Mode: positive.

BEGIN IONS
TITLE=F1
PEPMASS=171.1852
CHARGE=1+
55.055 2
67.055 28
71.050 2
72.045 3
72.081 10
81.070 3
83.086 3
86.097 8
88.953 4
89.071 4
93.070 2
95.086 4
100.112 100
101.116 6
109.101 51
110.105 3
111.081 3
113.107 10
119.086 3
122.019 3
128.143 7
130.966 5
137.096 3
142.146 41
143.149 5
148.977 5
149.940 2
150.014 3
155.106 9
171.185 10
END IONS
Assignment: C10H23N2+; most likely C10H22N2 as [M+H]+. No structure assigned. (p = 0.85). Eluted at 4.1 min.
Annotated peaks: m/z 171.185 C10H23N2+ (precursor); m/z 128.143 C8H18N+ (C2H5N lost); m/z 113.107 C6H13N2+ (C4H10 lost); m/z 100.112 C6H14N+ (C4H9N lost); m/z 86.097 C5H12N+ (C5H11N lost); m/z 72.081 C4H10N+ (C6H13N lost); m/z 67.055 C5H7+ (C5H16N2 lost)

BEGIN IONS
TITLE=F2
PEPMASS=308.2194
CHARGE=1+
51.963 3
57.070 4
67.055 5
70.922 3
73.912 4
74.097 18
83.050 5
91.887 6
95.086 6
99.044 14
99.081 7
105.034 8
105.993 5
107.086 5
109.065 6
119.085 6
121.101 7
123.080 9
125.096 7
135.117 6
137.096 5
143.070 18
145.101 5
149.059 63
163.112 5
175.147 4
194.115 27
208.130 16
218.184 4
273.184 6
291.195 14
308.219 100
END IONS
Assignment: Best ion formula, uncertain: C16H31NNaO3+. This scan alone may not settle the call. (p = 0.73). Eluted at 4.1 min.
Possible structures for C16H31NO3 [M+Na]+ (probability): Gly-C14:0, CCCCCCCCCCCCCC(=O)NCC(=O)O (0.11); not listed (0.89)
Annotated peaks: m/z 308.219 C16H31NNaO3+ (precursor); m/z 208.130 C10H19NNaO2+ (C6H12O lost); m/z 194.115 C9H17NNaO2+ (C7H14O lost); m/z 163.112 C11H15O+ (C5H16NNaO2 lost); m/z 145.101 C11H13+ (C5H18NNaO3 lost); m/z 143.070 C7H11O3+ (C9H20NNa lost); m/z 137.096 C9H13O+ (C7H18NNaO2 lost); m/z 135.117 C10H15+ (C6H16NNaO3 lost); m/z 125.096 C8H13O+ (C8H18NNaO2 lost); m/z 123.080 C8H11O+ (C8H20NNaO2 lost); m/z 121.101 C9H13+ (C7H18NNaO3 lost); m/z 119.085 C9H11+ (C7H20NNaO3 lost); m/z 109.065 C7H9O+ (C9H22NNaO2 lost); m/z 107.086 C8H11+; m/z 105.034 C7H5O+; m/z 99.081 C6H11O+; m/z 99.044 C5H7O2+; m/z 95.086 C7H11+; m/z 83.050 C5H7O+; m/z 74.097 C4H12N+; m/z 67.055 C5H7+; m/z 57.070 C4H9+

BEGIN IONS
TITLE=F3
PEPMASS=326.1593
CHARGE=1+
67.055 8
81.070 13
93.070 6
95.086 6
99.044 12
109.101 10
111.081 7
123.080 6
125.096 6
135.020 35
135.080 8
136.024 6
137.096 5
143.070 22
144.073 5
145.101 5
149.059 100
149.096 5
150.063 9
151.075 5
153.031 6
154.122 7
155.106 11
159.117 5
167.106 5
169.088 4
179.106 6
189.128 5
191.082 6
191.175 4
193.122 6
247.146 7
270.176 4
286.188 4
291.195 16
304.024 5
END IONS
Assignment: Best ion formula, uncertain: C16H24NO6+. (p = 0.59). Eluted at 4.1 min.
Annotated peaks: m/z 193.122 C12H17O2+ (C4H7NO4 lost); m/z 189.128 C13H17O+ (C3H7NO5 lost); m/z 179.106 C11H15O2+ (C5H9NO4 lost); m/z 167.106 C10H15O2+ (C6H9NO4 lost); m/z 159.117 C12H15+ (C4H9NO6 lost); m/z 155.106 C9H15O2+ (C7H9NO4 lost); m/z 154.122 C9H16NO+ (C7H8O5 lost); m/z 151.075 C9H11O2+ (C7H13NO4 lost); m/z 149.096 C10H13O+ (C6H11NO5 lost); m/z 149.059 C9H9O2+ (C7H15NO4 lost); m/z 145.101 C11H13+ (C5H11NO6 lost); m/z 143.070 C7H11O3+ (C9H13NO3 lost); m/z 137.096 C9H13O+ (C7H11NO5 lost); m/z 135.080 C9H11O+ (C7H13NO5 lost); m/z 125.096 C8H13O+; m/z 123.080 C8H11O+; m/z 111.081 C7H11O+; m/z 109.101 C8H13+; m/z 99.044 C5H7O2+; m/z 95.086 C7H11+; m/z 93.070 C7H9+; m/z 81.070 C6H9+; m/z 67.055 C5H7+

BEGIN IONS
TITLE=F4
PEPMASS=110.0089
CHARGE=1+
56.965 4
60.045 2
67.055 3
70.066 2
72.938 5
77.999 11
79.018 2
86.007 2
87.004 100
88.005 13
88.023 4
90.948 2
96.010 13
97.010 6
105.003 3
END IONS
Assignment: Reads as magnesium adduct ion (MgC3H4NO2+). (p = 0.94). Eluted at 4.1 min.

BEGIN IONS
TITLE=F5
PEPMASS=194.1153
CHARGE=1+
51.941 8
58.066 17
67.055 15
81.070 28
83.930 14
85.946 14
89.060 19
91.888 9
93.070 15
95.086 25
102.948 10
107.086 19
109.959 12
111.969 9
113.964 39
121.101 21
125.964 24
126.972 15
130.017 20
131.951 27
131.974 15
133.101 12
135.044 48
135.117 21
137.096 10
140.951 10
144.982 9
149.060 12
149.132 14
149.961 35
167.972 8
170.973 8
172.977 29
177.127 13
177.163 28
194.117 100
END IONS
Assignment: Reads as inorganic or metal-containing ion. This scan alone may not settle the call. (p = 0.78). Eluted at 4.1 min.

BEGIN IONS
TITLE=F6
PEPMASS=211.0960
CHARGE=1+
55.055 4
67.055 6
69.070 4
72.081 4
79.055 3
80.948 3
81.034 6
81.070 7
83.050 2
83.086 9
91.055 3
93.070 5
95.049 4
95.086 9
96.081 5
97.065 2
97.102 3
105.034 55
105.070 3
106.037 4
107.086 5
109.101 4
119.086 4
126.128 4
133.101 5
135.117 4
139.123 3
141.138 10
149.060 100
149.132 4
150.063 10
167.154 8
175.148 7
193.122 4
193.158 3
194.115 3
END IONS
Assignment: Likely 2-(2-Hydroxyethoxy)ethyl benzoate, O=C(OCCOCCO)c1ccccc1 (C11H14O4, [M+H]+). Likely class: Benzene and substituted derivatives. (p = 0.71). Eluted at 4.1 min.
Possible structures for C11H14O4 [M+H]+ (probability): 2-(2-Hydroxyethoxy)ethyl benzoate, O=C(OCCOCCO)c1ccccc1 (0.71); not listed (0.29)
Annotated peaks: m/z 149.060 C9H9O2+ (piece *CCOC(=O)c1ccccc1); m/z 133.101 C10H13+ (CH2O4 lost); m/z 109.101 C8H13+ (C3H2O4 lost); m/z 107.086 C8H11+ (C3H4O4 lost); m/z 105.034 C7H5O+ benzoyl; m/z 95.086 C7H11+ (C4H4O4 lost); m/z 95.049 C6H7O+ (C5H8O3 lost); m/z 93.070 C7H9+ (C4H6O4 lost); m/z 83.086 C6H11+ (C5H4O4 lost); m/z 81.070 C6H9+ (C5H6O4 lost); m/z 81.034 C5H5O+ (C6H10O3 lost); m/z 67.055 C5H7+ (C6H8O4 lost); m/z 55.055 C4H7+ (C7H8O4 lost)

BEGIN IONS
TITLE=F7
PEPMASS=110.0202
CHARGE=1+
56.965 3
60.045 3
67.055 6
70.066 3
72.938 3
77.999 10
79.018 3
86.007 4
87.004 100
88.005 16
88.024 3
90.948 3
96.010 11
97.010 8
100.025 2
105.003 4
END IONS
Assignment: Reads as magnesium adduct ion (MgC2H4N3O+). This scan alone may not settle the call. (p = 0.89). Eluted at 4.1 min.

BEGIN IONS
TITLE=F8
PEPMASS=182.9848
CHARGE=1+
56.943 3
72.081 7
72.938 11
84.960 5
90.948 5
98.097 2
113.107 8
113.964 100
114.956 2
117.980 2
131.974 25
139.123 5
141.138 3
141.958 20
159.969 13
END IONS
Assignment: Reads as inorganic or metal-containing ion. (p = 0.80). Eluted at 4.1 min.

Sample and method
Source: Homo sapiens
MS platform: Q Exactive
Study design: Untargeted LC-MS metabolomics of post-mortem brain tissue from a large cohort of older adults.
Sample: material: brain tissue
Study: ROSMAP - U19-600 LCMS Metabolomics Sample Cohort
